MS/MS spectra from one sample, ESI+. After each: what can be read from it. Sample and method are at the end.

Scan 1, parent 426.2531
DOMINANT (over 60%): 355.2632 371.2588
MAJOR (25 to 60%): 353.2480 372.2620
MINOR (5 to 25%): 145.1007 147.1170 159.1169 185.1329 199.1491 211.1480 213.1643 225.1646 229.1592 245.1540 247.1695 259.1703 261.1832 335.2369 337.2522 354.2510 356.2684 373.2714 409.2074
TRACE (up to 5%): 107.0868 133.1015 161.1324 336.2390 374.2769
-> Small ions: 159.1169 C12H15+, 147.1170 C11H15+, 145.1007 C11H13+. RT 316 s.

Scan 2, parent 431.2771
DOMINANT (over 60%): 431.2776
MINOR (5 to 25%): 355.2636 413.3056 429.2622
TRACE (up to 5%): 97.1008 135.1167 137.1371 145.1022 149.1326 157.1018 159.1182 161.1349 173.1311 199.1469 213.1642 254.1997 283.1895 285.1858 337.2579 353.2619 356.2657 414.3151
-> Best ion formula, uncertain: C24H40NaO5+. RT 322 s.

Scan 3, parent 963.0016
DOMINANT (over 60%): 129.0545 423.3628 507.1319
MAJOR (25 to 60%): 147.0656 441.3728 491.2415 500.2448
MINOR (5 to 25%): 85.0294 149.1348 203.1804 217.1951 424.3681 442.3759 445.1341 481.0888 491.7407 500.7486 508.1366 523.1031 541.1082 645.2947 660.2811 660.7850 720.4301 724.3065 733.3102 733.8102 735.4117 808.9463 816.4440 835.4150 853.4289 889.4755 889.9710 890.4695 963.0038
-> Small ions: 147.0656 C6H11O4+, 129.0545 C6H9O3+. RT 323 s.

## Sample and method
Organism or sample type: Acinonyx jubatus
Acquired on: maXis
Preparation in this study: Dried stool extracted with 50% methanol, homogenized, centrifuged; UHPLC Kinetex C18 with water/acetonitrile 0.1% formic acid gradient; maXis Q-TOF, positive ESI, data-dependent MS/MS.
Material: feces
Health: healthy
Treatment: Special Beef diet
Project: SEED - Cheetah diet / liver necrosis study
